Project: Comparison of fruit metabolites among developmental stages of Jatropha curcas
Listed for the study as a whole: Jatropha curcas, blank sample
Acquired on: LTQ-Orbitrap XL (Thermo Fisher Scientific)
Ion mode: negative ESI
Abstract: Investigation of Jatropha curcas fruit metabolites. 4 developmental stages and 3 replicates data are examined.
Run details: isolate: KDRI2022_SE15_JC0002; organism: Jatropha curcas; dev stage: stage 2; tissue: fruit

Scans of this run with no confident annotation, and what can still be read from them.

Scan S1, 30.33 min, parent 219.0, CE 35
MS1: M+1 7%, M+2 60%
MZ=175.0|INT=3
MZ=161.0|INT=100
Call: Best ion formula, uncertain: C8H5Cl2O3-.

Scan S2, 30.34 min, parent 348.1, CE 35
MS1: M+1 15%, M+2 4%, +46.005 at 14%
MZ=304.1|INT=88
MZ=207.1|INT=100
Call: [M-H]- of C16H19N3O4S; a weak lead is Ampicillin, CC1(C)SC2C(NC(=O)C(N)c3ccccc3)C(=O)N2C1C(=O)O or something close to it. A better scan would help confirm this. (p = 0.68).
Chance of each structure for C16H19N3O4S [M-H]-: Ampicillin, CC1(C)SC2C(NC(=O)C(N)c3ccccc3)C(=O)N2C1C(=O)O (0.68) | Penicillin T, CC1(C)SC2C(NC(=O)Cc3ccc(N)cc3)C(=O)N2C1C(=O)O (0.03) | not listed (0.29)

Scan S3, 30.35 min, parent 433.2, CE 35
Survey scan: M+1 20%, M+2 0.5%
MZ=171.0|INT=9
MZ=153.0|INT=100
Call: Best ion formula, uncertain: C21H38O7P-. A better scan would help confirm this.

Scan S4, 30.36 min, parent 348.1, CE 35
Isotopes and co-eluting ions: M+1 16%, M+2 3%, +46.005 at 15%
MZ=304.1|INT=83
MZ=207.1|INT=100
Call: [M-H]- of C16H19N3O4S; a weak lead is Ampicillin, CC1(C)SC2C(NC(=O)C(N)c3ccccc3)C(=O)N2C1C(=O)O or something close to it. A better scan would help confirm this. (p = 0.68).
Chance of each structure for C16H19N3O4S [M-H]-: Ampicillin, CC1(C)SC2C(NC(=O)C(N)c3ccccc3)C(=O)N2C1C(=O)O (0.68) | Penicillin T, CC1(C)SC2C(NC(=O)Cc3ccc(N)cc3)C(=O)N2C1C(=O)O (0.03) | not listed (0.29)

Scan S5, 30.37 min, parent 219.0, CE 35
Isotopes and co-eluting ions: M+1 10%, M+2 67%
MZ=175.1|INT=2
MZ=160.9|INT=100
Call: Best ion formula, uncertain: C8H5Cl2O3-.

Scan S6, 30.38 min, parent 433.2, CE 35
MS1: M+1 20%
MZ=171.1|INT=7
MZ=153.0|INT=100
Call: Best ion formula, uncertain: C21H38O7P-. A better scan would help confirm this.

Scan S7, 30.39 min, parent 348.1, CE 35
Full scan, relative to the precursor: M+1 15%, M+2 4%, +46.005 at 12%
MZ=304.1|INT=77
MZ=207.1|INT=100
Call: Best ion formula, uncertain: C16H18N3O4S-. A better scan would help confirm this.

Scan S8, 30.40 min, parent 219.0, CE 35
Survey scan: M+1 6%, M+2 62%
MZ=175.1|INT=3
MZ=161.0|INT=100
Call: Best ion formula, uncertain: C8H5Cl2O3-. A better scan would help confirm this.

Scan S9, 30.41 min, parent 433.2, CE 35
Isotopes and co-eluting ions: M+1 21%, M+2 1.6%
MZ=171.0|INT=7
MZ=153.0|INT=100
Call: Best ion formula, uncertain: C21H38O7P-. A better scan would help confirm this.

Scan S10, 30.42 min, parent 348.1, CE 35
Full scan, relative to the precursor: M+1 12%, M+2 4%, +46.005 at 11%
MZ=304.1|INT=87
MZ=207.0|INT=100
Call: [M-H]- of C16H19N3O4S; a weak lead is Ampicillin, CC1(C)SC2C(NC(=O)C(N)c3ccccc3)C(=O)N2C1C(=O)O or something close to it. A better scan would help confirm this. (p = 0.68).
Chance of each structure for C16H19N3O4S [M-H]-: Ampicillin, CC1(C)SC2C(NC(=O)C(N)c3ccccc3)C(=O)N2C1C(=O)O (0.68) | Penicillin T, CC1(C)SC2C(NC(=O)Cc3ccc(N)cc3)C(=O)N2C1C(=O)O (0.03) | not listed (0.29)

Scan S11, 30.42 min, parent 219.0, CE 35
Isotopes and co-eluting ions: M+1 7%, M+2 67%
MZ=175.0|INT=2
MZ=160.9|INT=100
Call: Best ion formula, uncertain: C8H5Cl2O3-. A better scan would help confirm this.

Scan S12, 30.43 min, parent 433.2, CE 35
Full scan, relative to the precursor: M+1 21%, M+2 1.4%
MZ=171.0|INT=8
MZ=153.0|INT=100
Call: Best ion formula, uncertain: C21H38O7P-. A better scan would help confirm this.

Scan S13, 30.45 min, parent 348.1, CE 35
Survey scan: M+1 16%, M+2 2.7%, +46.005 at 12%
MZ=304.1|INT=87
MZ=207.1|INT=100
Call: [M-H]- of C16H19N3O4S; a weak lead is Ampicillin, CC1(C)SC2C(NC(=O)C(N)c3ccccc3)C(=O)N2C1C(=O)O or something close to it. A better scan would help confirm this. (p = 0.68).
Chance of each structure for C16H19N3O4S [M-H]-: Ampicillin, CC1(C)SC2C(NC(=O)C(N)c3ccccc3)C(=O)N2C1C(=O)O (0.68) | Penicillin T, CC1(C)SC2C(NC(=O)Cc3ccc(N)cc3)C(=O)N2C1C(=O)O (0.03) | not listed (0.29)

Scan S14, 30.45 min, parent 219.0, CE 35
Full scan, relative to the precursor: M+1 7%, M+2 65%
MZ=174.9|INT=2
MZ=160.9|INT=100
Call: The ion is C8H5Cl2O3-. A better scan would help confirm this.

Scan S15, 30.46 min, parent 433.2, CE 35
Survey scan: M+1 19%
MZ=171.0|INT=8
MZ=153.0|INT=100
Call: Best ion formula, uncertain: C21H38O7P-. A better scan would help confirm this.

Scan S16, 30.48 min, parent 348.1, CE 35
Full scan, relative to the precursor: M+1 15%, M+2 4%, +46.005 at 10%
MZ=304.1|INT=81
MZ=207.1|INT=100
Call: Best ion formula, uncertain: C16H18N3O4S-. A better scan would help confirm this.

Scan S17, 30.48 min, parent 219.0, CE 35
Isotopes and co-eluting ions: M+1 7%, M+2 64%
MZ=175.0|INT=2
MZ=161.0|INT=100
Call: Best ion formula, uncertain: C8H5Cl2O3-. A better scan would help confirm this.

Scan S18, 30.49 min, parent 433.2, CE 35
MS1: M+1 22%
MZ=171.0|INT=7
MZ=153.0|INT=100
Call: Best ion formula, uncertain: C21H38O7P-. A better scan would help confirm this.

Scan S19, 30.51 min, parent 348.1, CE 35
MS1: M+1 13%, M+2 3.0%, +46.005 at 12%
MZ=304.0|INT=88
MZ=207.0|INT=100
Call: [M-H]- of C16H19N3O4S; a weak lead is Ampicillin, CC1(C)SC2C(NC(=O)C(N)c3ccccc3)C(=O)N2C1C(=O)O or something close to it. A better scan would help confirm this. (p = 0.68).
Chance of each structure for C16H19N3O4S [M-H]-: Ampicillin, CC1(C)SC2C(NC(=O)C(N)c3ccccc3)C(=O)N2C1C(=O)O (0.68) | Penicillin T, CC1(C)SC2C(NC(=O)Cc3ccc(N)cc3)C(=O)N2C1C(=O)O (0.03) | not listed (0.29)
